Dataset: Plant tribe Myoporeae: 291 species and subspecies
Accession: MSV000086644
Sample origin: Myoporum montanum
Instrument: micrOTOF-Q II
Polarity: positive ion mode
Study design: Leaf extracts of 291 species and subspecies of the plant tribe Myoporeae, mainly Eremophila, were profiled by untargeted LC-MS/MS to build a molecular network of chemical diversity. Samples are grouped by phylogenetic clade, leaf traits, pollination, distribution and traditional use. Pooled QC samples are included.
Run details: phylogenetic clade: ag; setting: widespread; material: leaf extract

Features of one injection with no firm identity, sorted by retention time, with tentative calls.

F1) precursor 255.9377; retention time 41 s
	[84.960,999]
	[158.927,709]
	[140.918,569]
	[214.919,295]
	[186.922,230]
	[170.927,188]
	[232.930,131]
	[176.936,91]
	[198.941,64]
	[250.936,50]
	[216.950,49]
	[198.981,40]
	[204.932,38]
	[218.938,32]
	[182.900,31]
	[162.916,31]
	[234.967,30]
Reads as inorganic or metal-containing ion.

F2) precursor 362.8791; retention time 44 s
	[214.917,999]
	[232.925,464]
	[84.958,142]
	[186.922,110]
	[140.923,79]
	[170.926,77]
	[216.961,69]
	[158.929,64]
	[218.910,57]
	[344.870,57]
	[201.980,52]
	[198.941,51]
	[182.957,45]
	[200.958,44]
Reads as inorganic or metal-containing ion.

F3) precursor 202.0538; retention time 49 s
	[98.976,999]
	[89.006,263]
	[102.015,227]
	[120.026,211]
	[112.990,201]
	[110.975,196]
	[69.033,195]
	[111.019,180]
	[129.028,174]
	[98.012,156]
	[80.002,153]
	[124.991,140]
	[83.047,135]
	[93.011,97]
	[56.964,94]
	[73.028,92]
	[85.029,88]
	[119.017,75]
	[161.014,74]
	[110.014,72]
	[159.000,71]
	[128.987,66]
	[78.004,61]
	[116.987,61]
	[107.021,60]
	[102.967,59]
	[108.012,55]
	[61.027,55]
Probably not a sample metabolite as such: calcium adduct ion, CaC8H13NONa+.

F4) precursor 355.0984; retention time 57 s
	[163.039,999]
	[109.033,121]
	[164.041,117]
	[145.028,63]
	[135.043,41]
[M+H]+ of C16H18O9, probably Chlorogenic Acid, O=C(C=Cc1ccc(O)c(O)c1)OC1CC(O)(C(=O)O)CC(O)C1O. Class: Cinnamic acids and derivatives.
Annotated peaks: 135.043 C8H7O2+ (piece *C=Cc1ccc(O)c(O)c1); 145.028 C9H5O2+; 163.039 C9H7O3+ caffeoyl acylium
Candidates for C16H18O9 [M+H]+, with the chance of each: Chlorogenic Acid, O=C(C=Cc1ccc(O)c(O)c1)OC1CC(O)(C(=O)O)CC(O)C1O: 0.71; Cryptochlorogenic acid, O=C(C=Cc1ccc(O)c(O)c1)OC1C(O)CC(O)(C(=O)O)CC1O: 0.04; not listed: 0.25

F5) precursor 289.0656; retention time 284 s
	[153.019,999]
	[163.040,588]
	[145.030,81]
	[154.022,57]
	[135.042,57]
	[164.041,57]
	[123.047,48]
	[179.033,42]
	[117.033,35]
Ion C15H13O6+, likely [M+H]+ of C15H12O6; structure open.
Annotated peaks: 145.030 C9H5O2+ (loss of C6H8O4); 153.019 C7H5O4+ (loss of C8H8O2); 163.040 C9H7O3+ (loss of C6H6O3); 179.033 C9H7O4+ (loss of C6H6O2)
Candidates for C15H12O6 [M+H]+, with the chance of each: Eriodictyol, O=C1CC(c2ccc(O)c(O)c2)Oc2cc(O)cc(O)c21: 0.26; Okanin, O=C(C=Cc1ccc(O)c(O)c1)c1ccc(O)c(O)c1O: 0.07; 2',3,4,4',6'-pentahydroxychalcone, O=C(C=Cc1ccc(O)c(O)c1)c1c(O)cc(O)cc1O: 0.04; not listed: 0.63

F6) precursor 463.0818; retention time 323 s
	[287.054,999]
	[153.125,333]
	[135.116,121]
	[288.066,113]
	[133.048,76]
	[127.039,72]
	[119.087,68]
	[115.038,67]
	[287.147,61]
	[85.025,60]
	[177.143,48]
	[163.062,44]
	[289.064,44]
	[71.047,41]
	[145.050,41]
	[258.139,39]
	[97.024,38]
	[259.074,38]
Best ion formula, uncertain: C21H19O12+. This scan alone may not settle the call.
Annotated peaks: 71.047 C4H7O+; 115.038 C5H7O3+; 119.087 C9H11+; 127.039 C6H7O3+; 133.048 C5H9O4+; 145.050 C6H9O4+; 163.062 C6H11O5+; 287.054 C15H11O6+ (loss of C6H8O6)
Candidates, with the chance of each: Scutellarein-7-glucuronide, O=C(O)C1OC(Oc2cc3oc(-c4ccc(O)cc4)cc(=O)c3c(O)c2O)C(O)C(O)C1O as [M+H]+: 0.13; O=C(O)C1OC(Oc2cc3c(O)cc(O)cc3[o+]c2-c2ccc(O)c(O)c2)C(O)C(O)C1O as [M]+: 0.05; Luteolin 7-glucuronide, O=C(O)C1OC(Oc2cc(O)c3c(=O)cc(-c4ccc(O)c(O)c4)oc3c2)C(O)C(O)C1O as [M+H]+: 0.05; Luteolin 3'-o-glucuronide, O=C(O)C1OC(Oc2cc(-c3cc(=O)c4c(O)cc(O)cc4o3)ccc2O)C(O)C(O)C1O as [M+H]+: 0.03; kaempferol 7-O-glucuronide, O=C(O)C1OC(Oc2cc(O)c3c(=O)c(O)c(-c4ccc(O)cc4)oc3c2)C(O)C(O)C1O as [M+H]+: 0.03; not listed: 0.71

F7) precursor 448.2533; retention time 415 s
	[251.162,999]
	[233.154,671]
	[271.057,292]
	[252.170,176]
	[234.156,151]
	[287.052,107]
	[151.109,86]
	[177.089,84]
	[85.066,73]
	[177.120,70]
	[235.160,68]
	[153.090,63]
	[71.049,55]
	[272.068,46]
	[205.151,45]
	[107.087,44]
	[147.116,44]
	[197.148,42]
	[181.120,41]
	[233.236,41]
Best ion formula, uncertain: C21H38NO9+.
Annotated peaks: 71.049 C4H7O+; 85.066 C5H9O+; 107.087 C8H11+; 147.116 C11H15+; 153.090 C9H13O2+; 177.089 C11H13O2+; 181.120 C11H17O2+; 233.154 C15H21O2+; 251.162 C15H23O3+ (loss of C6H15NO6)

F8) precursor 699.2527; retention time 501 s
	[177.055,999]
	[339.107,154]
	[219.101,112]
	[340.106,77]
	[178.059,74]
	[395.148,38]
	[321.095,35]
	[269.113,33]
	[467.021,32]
Best ion formula, uncertain: C32H43O17+.
Annotated peaks: 177.055 C10H9O3+; 219.101 C13H15O3+; 339.107 C16H19O8+

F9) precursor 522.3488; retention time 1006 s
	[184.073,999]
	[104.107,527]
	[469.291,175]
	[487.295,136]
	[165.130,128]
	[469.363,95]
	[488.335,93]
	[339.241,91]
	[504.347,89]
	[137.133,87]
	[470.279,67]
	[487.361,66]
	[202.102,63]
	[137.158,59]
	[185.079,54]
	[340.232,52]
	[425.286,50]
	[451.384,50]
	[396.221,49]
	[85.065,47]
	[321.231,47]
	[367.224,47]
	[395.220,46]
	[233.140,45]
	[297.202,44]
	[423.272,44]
The ion is C26H53NO7P+. Class: Glycerophospholipids. This scan alone may not settle the call.
Annotated peaks: 85.065 C5H9O+; 104.107 C5H14NO+; 137.133 C10H17+; 367.224 C17H36O6P+ (loss of C9H17NO); 395.220 C18H36O7P+ (loss of C8H17N); 504.347 C26H51NO6P+ (loss of H2O)

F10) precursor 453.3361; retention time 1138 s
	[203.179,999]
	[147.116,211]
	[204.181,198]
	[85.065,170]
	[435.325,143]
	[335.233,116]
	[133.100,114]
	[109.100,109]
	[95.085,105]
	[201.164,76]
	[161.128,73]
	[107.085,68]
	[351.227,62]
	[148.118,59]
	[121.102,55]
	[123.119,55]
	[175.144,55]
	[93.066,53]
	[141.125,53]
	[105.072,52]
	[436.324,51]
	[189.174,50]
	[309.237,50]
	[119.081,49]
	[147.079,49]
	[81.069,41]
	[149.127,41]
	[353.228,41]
Best ion formula, uncertain: C30H45O3+.
Annotated peaks: 81.069 C6H9+; 85.065 C5H9O+; 95.085 C7H11+; 107.085 C8H11+; 109.100 C8H13+; 121.102 C9H13+; 133.100 C10H13+; 147.079 C10H11O+; 147.116 C11H15+; 201.164 C15H21+; 203.179 C15H23+; 335.233 C24H31O+ (loss of C6H14O2); 351.227 C24H31O2+ (loss of C6H14O); 435.325 C30H43O2+ (loss of H2O)

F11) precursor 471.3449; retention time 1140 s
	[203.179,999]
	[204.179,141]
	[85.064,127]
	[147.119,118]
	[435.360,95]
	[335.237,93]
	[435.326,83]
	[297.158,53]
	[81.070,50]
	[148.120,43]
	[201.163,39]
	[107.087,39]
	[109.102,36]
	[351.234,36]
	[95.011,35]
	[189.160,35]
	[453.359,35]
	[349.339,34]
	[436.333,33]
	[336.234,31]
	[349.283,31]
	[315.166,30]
Best ion formula, uncertain: C30H47O4+. This scan alone may not settle the call.
Annotated peaks: 81.070 C6H9+; 85.064 C5H9O+; 203.179 C15H23+; 435.326 C30H43O2+ (loss of 2 H2O)

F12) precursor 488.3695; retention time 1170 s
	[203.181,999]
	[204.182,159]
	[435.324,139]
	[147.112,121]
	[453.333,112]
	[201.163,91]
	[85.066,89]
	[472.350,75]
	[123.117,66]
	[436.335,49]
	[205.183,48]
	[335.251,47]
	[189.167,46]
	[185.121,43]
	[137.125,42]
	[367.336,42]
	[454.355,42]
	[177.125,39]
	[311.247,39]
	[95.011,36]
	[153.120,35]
Best ion formula, uncertain: C30H50NO4+. This scan alone may not settle the call.
Annotated peaks: 85.066 C5H9O+; 123.117 C9H15+; 201.163 C15H21+; 203.181 C15H23+; 367.336 C27H43+ (loss of C3H7NO4); 435.324 C30H43O2+ (loss of 2 H2O + NH3); 453.333 C30H45O3+ (loss of H2O + NH3)

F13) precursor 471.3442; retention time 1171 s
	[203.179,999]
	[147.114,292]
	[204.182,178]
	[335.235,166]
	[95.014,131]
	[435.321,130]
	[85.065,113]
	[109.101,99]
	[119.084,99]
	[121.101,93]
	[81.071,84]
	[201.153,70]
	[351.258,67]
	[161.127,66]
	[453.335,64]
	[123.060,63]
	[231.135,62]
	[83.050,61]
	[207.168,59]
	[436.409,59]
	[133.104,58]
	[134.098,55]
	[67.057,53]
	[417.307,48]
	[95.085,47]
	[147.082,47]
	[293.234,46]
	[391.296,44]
Best ion formula, uncertain: C30H47O4+. This ion alone may not settle the call.
Annotated peaks: 81.071 C6H9+; 83.050 C5H7O+; 85.065 C5H9O+; 95.014 C5H3O2+; 95.085 C7H11+; 109.101 C8H13+; 119.084 C9H11+; 121.101 C9H13+; 147.082 C10H11O+; 203.179 C15H23+; 231.135 C15H19O2+; 391.296 C28H39O+ (loss of C2H8O3); 435.321 C30H43O2+ (loss of 2 H2O); 453.335 C30H45O3+ (loss of H2O)

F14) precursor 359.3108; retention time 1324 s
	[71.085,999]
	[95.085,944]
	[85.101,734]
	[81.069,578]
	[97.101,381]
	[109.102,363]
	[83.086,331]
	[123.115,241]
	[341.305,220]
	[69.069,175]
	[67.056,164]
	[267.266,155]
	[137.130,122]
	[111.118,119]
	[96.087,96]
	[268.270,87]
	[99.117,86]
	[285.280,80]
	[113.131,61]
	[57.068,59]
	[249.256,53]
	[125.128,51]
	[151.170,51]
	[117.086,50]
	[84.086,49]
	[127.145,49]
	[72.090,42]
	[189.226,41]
A weak lead: MG 18:0, C21H42O4, [M+H]+. This scan alone may not settle the call.
Annotated peaks: 57.068 C4H9+; 67.056 C5H7+; 69.069 C5H9+; 71.085 C5H11+; 81.069 C6H9+; 83.086 C6H11+; 85.101 C6H13+; 95.085 C7H11+; 97.101 C7H13+; 99.117 C7H15+; 109.102 C8H13+; 111.118 C8H15+; 113.131 C8H17+; 123.115 C9H15+; 249.256 C18H33+ (loss of C3H10O4); 267.266 C18H35O+ (loss of C3H8O3); 285.280 C18H37O2+ (loss of C3H6O2); 341.305 C21H41O3+ (loss of H2O)

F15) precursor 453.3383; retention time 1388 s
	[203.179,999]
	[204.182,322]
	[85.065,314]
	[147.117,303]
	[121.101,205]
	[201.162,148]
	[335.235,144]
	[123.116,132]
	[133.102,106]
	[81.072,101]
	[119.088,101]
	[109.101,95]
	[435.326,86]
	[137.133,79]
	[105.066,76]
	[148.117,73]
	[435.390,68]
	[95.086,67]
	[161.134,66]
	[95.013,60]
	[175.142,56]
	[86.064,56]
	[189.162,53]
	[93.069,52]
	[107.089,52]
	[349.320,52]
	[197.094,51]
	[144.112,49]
Best ion formula, uncertain: C30H45O3+.
Annotated peaks: 85.065 C5H9O+; 93.069 C7H9+; 95.013 C5H3O2+; 95.086 C7H11+; 109.101 C8H13+; 121.101 C9H13+; 123.116 C9H15+; 133.102 C10H13+; 137.133 C10H17+; 147.117 C11H15+; 161.134 C12H17+; 189.162 C14H21+; 197.094 C14H13O+; 201.162 C15H21+; 203.179 C15H23+; 335.235 C24H31O+ (loss of C6H14O2); 435.326 C30H43O2+ (loss of H2O)
